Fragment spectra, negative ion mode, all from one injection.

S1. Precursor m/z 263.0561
strong | 124.0166 [C6H4O3-•], 263.0562 [precursor]
medium | 125.0245 [C6H5O3-], 126.9050, 140.0116, 202.0788, 218.9312
Annotation: Ion C13H11O6-, likely [M-H]- of C13H12O6; structure open. Confidence 0.82.

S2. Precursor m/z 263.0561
strong | 124.0167 [C6H4O3-•], 263.0562 [precursor]
medium | 125.0246 [C6H5O3-], 192.0667, 202.0788
Annotation: Ion C13H11O6-, likely [M-H]- of C13H12O6; structure open. Confidence 0.84.

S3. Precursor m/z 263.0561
strong | 124.0167 [C6H4O3-•], 263.0563 [precursor]
medium | 125.0245 [C6H5O3-], 202.0788
weak | 203.0818
Annotation: Ion C13H11O6-, likely [M-H]- of C13H12O6; structure open. Confidence 0.84.

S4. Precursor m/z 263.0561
strong | 124.0167 [C6H4O3-•], 263.0561 [precursor]
medium | 125.0245 [C6H5O3-], 192.0665, 202.0788
Annotation: Ion C13H11O6-, likely [M-H]- of C13H12O6; structure open. Confidence 0.84.

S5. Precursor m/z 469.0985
strong | 245.0455 [C13H9O5-]
medium | 137.0245 [C7H5O3-], 173.0608 [C11H9O2-], 202.0788
Annotation: Ion formula probably C20H21O13-. This scan alone may not settle the call. Confidence 0.80.

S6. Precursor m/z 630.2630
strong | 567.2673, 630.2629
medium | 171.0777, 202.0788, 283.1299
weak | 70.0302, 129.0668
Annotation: Low-mass fragments fit 171.0777 C7H11N2O3-, 129.0668 C5H9N2O2-, 70.0302 C3H4NO-. Formula: undetermined. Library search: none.

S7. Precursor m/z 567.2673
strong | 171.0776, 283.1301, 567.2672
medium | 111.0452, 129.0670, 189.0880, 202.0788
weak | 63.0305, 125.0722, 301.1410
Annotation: Possibly a dimer of the ion at 283.1301. Ranked ion formulas (unconfirmed): C26H39N4O10- (94% of fragment height). If right, neutral C26H40N4O10, [M-H]-. If C26H39N4O10-: main product ions: 301.1410 C13H21N2O6-, 283.1301 C13H19N2O5-, 189.0880 C7H13N2O4-, 171.0776 C7H11N2O3-, 129.0670 C5H9N2O2-, 125.0722 C6H9N2O-, 111.0452 C6H7O2-. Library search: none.

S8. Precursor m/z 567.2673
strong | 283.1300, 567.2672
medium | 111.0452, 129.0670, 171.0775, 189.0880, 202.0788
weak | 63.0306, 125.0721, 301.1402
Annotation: Possibly a dimer of the ion at 283.1300. Ranked ion formulas (unconfirmed): C23H40FN4O11- (93% of fragment height); C26H39N4O10- (93% of fragment height). If C23H40FN4O11-: assigned ions: 283.1300 C13H19N2O5-, 189.0880 C7H13N2O4-, 171.0775 C7H11N2O3-, 129.0670 C5H9N2O2-, 125.0721 C6H9N2O-, 111.0452 C6H7O2-. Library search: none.

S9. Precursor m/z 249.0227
strong | 249.0228 [precursor]
weak | 108.0216 [C6H4O2-•], 155.9886 [C6H4O3S-•], 202.0788
Annotation: Likely Bisphenol S, O=S(=O)(c1ccc(O)cc1)c1ccc(O)cc1 (C12H10O4S, [M-H]-). Likely class: Benzene and substituted derivatives. Confidence 0.76.
Structure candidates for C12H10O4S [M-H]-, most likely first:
0.76 Bisphenol S, O=S(=O)(c1ccc(O)cc1)c1ccc(O)cc1
0.07 2,4 Bisphenol S, O=S(=O)(c1ccc(O)cc1)c1ccccc1O
0.17 not listed

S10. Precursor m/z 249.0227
strong | 249.0228 [precursor]
medium | 108.0217 [C6H4O2-•]
weak | 79.9573, 202.0788
Annotation: Likely Bisphenol S, O=S(=O)(c1ccc(O)cc1)c1ccc(O)cc1 (C12H10O4S, [M-H]-). Confidence 0.77.
Structure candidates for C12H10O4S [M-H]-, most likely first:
0.77 Bisphenol S, O=S(=O)(c1ccc(O)cc1)c1ccc(O)cc1
0.07 2,4 Bisphenol S, O=S(=O)(c1ccc(O)cc1)c1ccccc1O
0.16 not listed

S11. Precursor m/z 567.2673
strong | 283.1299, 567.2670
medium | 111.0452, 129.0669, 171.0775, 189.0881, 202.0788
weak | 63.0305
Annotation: Possibly a dimer of the ion at 283.1299. Ranked ion formulas (unconfirmed): C23H40FN4O11- (93% of fragment height); C26H39N4O10- (93% of fragment height). If right, neutral C23H41FN4O11, [M-H]-. If C23H40FN4O11-: main product ions: 283.1299 C13H19N2O5-, 189.0881 C7H13N2O4-, 171.0775 C7H11N2O3-, 129.0669 C5H9N2O2-, 111.0452 C6H7O2-. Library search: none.

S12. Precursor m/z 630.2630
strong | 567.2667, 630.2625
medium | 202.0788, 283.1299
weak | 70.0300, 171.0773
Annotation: Low-mass fragments fit 171.0773 C7H11N2O3-, 70.0300 C3H4NO-. Formula: undetermined. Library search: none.

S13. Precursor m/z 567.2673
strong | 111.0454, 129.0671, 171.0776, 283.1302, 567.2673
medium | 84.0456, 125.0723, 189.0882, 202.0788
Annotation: Possibly a dimer of the ion at 283.1302. Ranked ion formulas (unconfirmed): C23H40FN4O11- (100% of fragment height); C26H39N4O10- (100% of fragment height). If C23H40FN4O11-: main product ions: 189.0882 C7H13N2O4-, 171.0776 C7H11N2O3-, 129.0671 C5H9N2O2-, 84.0456 C4H6NO-. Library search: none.

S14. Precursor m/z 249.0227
strong | 249.0230 [precursor]
medium | 108.0218 [C6H4O2-•]
weak | 79.9575, 155.9888 [C6H4O3S-•], 202.0788
Annotation: Likely Bisphenol S, O=S(=O)(c1ccc(O)cc1)c1ccc(O)cc1 (C12H10O4S, [M-H]-). Likely class: Benzene and substituted derivatives. Confidence 0.78.
Structure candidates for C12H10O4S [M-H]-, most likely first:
0.78 Bisphenol S, O=S(=O)(c1ccc(O)cc1)c1ccc(O)cc1
0.07 2,4 Bisphenol S, O=S(=O)(c1ccc(O)cc1)c1ccccc1O
0.15 not listed

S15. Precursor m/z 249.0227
strong | 249.0228 [precursor]
medium | 108.0217 [C6H4O2-•]
weak | 155.9887 [C6H4O3S-•], 202.0788
Annotation: Likely Bisphenol S, O=S(=O)(c1ccc(O)cc1)c1ccc(O)cc1 (C12H10O4S, [M-H]-). Confidence 0.76.
Structure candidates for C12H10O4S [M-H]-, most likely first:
0.76 Bisphenol S, O=S(=O)(c1ccc(O)cc1)c1ccc(O)cc1
0.07 2,4 Bisphenol S, O=S(=O)(c1ccc(O)cc1)c1ccccc1O
0.17 not listed

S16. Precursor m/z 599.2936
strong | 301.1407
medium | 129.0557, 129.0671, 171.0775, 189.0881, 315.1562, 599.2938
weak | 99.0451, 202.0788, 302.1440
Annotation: Ranked ion formulas (unconfirmed): C27H43N4O11- (100% of fragment height). If right, neutral C27H44N4O11, [M-H]-. If C27H43N4O11-: main product ions: 315.1562 C14H23N2O6-, 301.1407 C13H21N2O6-, 189.0881 C7H13N2O4-, 171.0775 C7H11N2O3-, 129.0671 C5H9N2O2-, 129.0557 C6H9O3-. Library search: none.

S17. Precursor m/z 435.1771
strong | 305.1144 [C15H17N2O5-], 435.1773 [precursor]
medium | 99.0452 [C5H7O2-], 129.0558 [C6H9O3-], 202.0788, 218.0823 [C12H12NO3-], 261.1246 [C14H17N2O3-], 279.1355 [C14H19N2O4-], 323.1252 [C15H19N2O6-]
Annotation: Ion C21H27N2O8-, likely [M-H]- of C21H28N2O8; structure open. Confidence 0.88.

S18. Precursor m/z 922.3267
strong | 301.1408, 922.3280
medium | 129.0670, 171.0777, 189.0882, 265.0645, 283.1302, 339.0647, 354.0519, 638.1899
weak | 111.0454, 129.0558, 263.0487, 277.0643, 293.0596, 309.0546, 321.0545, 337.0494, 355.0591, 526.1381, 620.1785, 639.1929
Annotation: Low-mass fragments fit 171.0777 C7H11N2O3-, 129.0670 C5H9N2O2-, 129.0558 C6H9O3-, 111.0454 C6H7O2-. Formula: undetermined. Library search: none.

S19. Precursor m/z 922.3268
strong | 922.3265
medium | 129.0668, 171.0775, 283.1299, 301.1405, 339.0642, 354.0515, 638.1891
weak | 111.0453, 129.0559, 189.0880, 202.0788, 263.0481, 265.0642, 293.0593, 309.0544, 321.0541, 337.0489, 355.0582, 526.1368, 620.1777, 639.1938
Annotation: Low-mass fragments fit 171.0775 C7H11N2O3-, 129.0668 C5H9N2O2-, 129.0559 C6H9O3-, 111.0453 C6H7O2-. Formula: undetermined. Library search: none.

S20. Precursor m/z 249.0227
strong | 249.0229 [precursor]
medium | 202.0788
weak | 79.9573, 108.0218 [C6H4O2-•], 155.9887 [C6H4O3S-•]
Annotation: Likely Bisphenol S, O=S(=O)(c1ccc(O)cc1)c1ccc(O)cc1 (C12H10O4S, [M-H]-). Likely class: Benzene and substituted derivatives. Confidence 0.78.
Structure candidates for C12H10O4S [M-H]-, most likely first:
0.78 Bisphenol S, O=S(=O)(c1ccc(O)cc1)c1ccc(O)cc1
0.07 2,4 Bisphenol S, O=S(=O)(c1ccc(O)cc1)c1ccccc1O
0.15 not listed

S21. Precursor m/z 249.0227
strong | 249.0230 [precursor]
medium | 108.0218 [C6H4O2-•]
weak | 155.9888 [C6H4O3S-•], 202.0788
Annotation: Likely Bisphenol S, O=S(=O)(c1ccc(O)cc1)c1ccc(O)cc1 (C12H10O4S, [M-H]-). Likely class: Benzene and substituted derivatives. Confidence 0.76.
Structure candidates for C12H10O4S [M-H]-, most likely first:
0.76 Bisphenol S, O=S(=O)(c1ccc(O)cc1)c1ccc(O)cc1
0.07 2,4 Bisphenol S, O=S(=O)(c1ccc(O)cc1)c1ccccc1O
0.17 not listed

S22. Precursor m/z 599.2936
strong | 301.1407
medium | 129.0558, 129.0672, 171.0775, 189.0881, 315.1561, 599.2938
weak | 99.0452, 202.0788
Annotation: Ranked ion formulas (unconfirmed): C27H43N4O11- (100% of fragment height). If right, neutral C27H44N4O11, [M-H]-. If C27H43N4O11-: assigned ions: 315.1561 C14H23N2O6-, 301.1407 C13H21N2O6-, 189.0881 C7H13N2O4-, 171.0775 C7H11N2O3-, 129.0672 C5H9N2O2-, 129.0558 C6H9O3-. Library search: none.
